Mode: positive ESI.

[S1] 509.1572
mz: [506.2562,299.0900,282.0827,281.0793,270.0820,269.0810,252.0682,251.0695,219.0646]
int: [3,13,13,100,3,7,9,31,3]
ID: C29H26NaO7+; most likely C29H26O7 as [M+Na]+. No structure assigned. This scan alone may not settle the call. Retention 7.1 min.
Assigned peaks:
- 251.0695: C16H11O3+
- 269.0810: C16H13O4+
- 281.0793: C15H14NaO4+
- 299.0900: C15H16NaO5+

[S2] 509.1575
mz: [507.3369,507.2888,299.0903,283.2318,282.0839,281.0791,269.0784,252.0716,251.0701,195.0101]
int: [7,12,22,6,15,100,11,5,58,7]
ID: C29H26NaO7+; most likely C29H26O7 as [M+Na]+. No structure assigned. This scan alone may not settle the call. Retention 7.2 min.
Assigned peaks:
- 251.0701: C16H11O3+
- 269.0784: C14H14NaO4+
- 281.0791: C15H14NaO4+
- 299.0903: C15H16NaO5+

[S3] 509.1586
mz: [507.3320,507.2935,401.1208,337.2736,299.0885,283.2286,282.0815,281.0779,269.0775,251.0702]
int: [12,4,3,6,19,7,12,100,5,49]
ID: C29H26NaO7+; most likely C29H26O7 as [M+Na]+. No structure assigned. This scan alone may not settle the call. Retention 7.2 min.
Assigned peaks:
- 251.0702: C16H11O3+
- 269.0775: C14H14NaO4+
- 281.0779: C15H14NaO4+
- 299.0885: C15H16NaO5+

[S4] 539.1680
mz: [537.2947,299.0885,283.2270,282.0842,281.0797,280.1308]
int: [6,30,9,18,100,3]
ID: The ion is C30H28NaO8+. Retention 7.2 min.

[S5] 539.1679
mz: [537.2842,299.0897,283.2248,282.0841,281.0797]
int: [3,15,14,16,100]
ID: The ion is C30H28NaO8+. This scan alone may not settle the call. Retention 7.2 min.
Assigned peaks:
- 281.0797: C15H14NaO4+
- 299.0897: C15H16NaO5+

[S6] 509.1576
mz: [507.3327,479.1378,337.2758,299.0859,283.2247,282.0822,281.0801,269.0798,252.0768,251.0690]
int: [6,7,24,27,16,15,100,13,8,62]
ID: The ion is C29H26NaO7+. This scan alone may not settle the call. Retention 7.2 min.

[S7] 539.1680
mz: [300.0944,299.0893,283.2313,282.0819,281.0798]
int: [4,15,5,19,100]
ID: The ion is C30H28NaO8+. Retention 7.2 min.

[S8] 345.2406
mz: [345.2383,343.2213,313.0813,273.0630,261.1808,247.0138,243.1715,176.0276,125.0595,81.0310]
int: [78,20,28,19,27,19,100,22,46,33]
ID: Tentative composition C20H34NaO3+. Some main peaks are unassigned, so the spectrum may be mixed. Retention 7.2 min.

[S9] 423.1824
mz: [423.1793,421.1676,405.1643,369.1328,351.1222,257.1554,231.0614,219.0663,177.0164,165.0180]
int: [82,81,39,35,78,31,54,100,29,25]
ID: Tentative composition C25H27O6+. Retention 7.2 min.

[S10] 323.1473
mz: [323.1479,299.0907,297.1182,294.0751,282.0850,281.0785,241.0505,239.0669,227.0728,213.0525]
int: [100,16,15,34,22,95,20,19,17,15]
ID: Tentative composition C15H24NaO6+. This spectrum alone may not be enough to confirm it. Some main peaks are unassigned, so the spectrum may be mixed. Retention 7.2 min.

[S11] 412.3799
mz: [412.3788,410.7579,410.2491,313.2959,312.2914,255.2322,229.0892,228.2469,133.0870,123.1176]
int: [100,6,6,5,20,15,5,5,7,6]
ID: Tentative composition C25H50NO3+. This scan alone may not settle the call. Retention 7.3 min.

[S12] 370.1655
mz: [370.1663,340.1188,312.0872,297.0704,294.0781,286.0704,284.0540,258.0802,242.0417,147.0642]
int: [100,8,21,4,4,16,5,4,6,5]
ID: Tentative composition C21H24NO5+. Retention 7.3 min.

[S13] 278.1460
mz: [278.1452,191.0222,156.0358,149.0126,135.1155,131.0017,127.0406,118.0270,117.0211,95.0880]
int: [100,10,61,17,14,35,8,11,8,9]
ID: No confident match or formula. Retention 7.3 min.

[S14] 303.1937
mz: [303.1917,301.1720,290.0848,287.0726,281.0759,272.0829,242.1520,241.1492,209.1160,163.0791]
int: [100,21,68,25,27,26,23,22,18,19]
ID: Tentative composition C17H28NaO3+. This scan alone may not settle the call. Some main peaks are unassigned, so the spectrum may be mixed. Retention 7.3 min.

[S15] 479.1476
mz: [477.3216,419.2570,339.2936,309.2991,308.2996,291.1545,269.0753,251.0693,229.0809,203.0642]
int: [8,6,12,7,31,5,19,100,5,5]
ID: The ion is C28H24NaO6+. This scan alone may not settle the call. Retention 7.3 min.

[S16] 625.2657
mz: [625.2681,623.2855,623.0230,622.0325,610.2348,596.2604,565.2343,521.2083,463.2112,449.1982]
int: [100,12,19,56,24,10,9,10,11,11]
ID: Tentative composition C35H37N4O7+. This scan alone may not settle the call. Retention 7.4 min.

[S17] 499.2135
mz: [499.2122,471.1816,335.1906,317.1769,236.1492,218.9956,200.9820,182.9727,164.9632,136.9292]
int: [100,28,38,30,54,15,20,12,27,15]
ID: Tentative composition C23H37N2O6P2+. This scan alone may not settle the call. Retention 7.5 min.

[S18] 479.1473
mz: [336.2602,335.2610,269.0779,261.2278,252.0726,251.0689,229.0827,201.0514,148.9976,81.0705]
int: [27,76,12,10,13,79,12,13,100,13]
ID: The ion is C28H24NaO6+. This scan alone may not settle the call. Some main peaks are unassigned, so the spectrum may be mixed. Retention 7.5 min.

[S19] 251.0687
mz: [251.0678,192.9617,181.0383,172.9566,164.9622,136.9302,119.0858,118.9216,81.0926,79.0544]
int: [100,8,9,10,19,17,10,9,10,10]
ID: Tentative composition C14H12NaO3+. Another ion of the same compound would help confirm this. Retention 7.6 min.

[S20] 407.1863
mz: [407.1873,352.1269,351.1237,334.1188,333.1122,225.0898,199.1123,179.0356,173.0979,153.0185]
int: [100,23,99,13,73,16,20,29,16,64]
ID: C25H27O5+; most likely C25H26O5 as [M+H]+. No structure assigned. Retention 7.6 min.
Possible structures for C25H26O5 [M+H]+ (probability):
- Sigmoidin E, CC(C)=CCc1cc(C2CC(=O)c3c(O)cc(O)cc3O2)cc2c1OC(C)(C)C=C2, p=0.46
- not listed, p=0.54
Assigned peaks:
- 153.0185: C7H5O4+
- 199.1123: C14H15O+
- 333.1122: C21H17O4+ loss of C4H10O
- 334.1188: C21H18O4+•
- 351.1237: C21H19O5+ loss of C4H8
- 407.1873: precursor

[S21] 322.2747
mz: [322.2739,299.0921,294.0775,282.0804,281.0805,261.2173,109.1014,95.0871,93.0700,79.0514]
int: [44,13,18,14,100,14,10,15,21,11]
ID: The ion is C20H36NO2+. Some main peaks are unassigned, so the spectrum may be mixed. Retention 7.6 min.

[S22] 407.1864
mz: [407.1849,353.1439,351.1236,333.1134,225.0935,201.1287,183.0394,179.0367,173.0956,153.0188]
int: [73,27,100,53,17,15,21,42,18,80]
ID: C25H27O5+; most likely C25H26O5 as [M+H]+. No structure assigned. Retention 7.6 min.
Assigned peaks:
- 153.0188: C7H5O4+
- 173.0956: C12H13O+
- 333.1134: C21H17O4+ loss of C4H10O
- 351.1236: C21H19O5+ loss of C4H8
- 407.1849: precursor

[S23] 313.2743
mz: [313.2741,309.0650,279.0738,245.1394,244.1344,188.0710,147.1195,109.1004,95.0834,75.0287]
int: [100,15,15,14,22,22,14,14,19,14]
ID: Tentative composition C19H37O3+. Another ion of the same compound would help confirm this. Some main peaks are unassigned, so the spectrum may be mixed. Retention 7.6 min.

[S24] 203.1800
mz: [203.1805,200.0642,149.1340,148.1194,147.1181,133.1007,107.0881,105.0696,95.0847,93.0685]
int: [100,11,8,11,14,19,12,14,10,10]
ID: The ion is C15H23+. Retention 7.6 min.

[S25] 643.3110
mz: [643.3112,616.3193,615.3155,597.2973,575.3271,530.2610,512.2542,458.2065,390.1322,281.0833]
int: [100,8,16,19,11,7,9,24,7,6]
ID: Neutral losses: CO to 615.3155. Retention 7.7 min.

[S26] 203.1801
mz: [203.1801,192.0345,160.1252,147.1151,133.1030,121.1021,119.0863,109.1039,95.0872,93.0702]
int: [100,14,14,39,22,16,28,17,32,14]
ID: The ion is C15H23+. Some main peaks are unassigned, so the spectrum may be mixed. Retention 7.7 min.

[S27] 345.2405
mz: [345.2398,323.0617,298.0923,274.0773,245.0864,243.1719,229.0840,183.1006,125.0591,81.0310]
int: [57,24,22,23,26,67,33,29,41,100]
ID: Tentative composition C20H34NaO3+. Retention 7.7 min.

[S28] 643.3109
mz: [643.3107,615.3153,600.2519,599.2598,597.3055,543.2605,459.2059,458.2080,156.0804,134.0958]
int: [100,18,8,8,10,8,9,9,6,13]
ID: Neutral losses: CO to 615.3153, CH2O2 to 597.3055. Low-mass fragments fit 156.0804 C11H10N+. Retention 7.7 min.

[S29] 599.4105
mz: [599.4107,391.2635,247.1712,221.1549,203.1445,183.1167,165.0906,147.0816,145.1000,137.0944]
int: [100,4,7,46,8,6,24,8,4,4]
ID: Tentative composition C40H55O4+. This scan alone may not settle the call. Retention 7.7 min.

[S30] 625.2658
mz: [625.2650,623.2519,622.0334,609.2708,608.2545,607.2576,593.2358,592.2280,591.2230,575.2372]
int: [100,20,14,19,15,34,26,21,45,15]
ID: Tentative composition C35H37N4O7+. This scan alone may not settle the call. Retention 7.7 min.
Assigned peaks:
- 591.2230: C34H31N4O6+ loss of CH6O
- 607.2576: C35H35N4O6+ loss of H2O
- 625.2650: precursor

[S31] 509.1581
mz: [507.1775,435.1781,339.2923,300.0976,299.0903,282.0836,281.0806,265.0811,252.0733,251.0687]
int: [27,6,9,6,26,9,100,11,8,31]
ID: Likely metal adduct ion. Retention 7.7 min.

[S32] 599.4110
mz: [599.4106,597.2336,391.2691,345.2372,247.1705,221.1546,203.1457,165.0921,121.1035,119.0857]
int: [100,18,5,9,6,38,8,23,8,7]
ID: Tentative composition C40H55O4+. Retention 7.7 min.

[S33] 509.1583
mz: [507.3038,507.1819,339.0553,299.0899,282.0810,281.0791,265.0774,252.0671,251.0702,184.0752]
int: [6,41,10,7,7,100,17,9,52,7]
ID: Likely metal adduct ion. Retention 7.7 min.

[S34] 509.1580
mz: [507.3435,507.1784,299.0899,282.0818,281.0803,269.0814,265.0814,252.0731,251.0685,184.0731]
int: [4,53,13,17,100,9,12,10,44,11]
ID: Likely metal adduct ion. Retention 7.7 min.

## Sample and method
Organism or sample type: Citrus sinensis
Acquired on: maXis 4G
Study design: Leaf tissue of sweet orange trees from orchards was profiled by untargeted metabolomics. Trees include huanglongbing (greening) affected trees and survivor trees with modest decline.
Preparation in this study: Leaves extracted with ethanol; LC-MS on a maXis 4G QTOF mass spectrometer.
Material: leaf
Method: maXis 4G LC-MS
Extract: ethanol
Study: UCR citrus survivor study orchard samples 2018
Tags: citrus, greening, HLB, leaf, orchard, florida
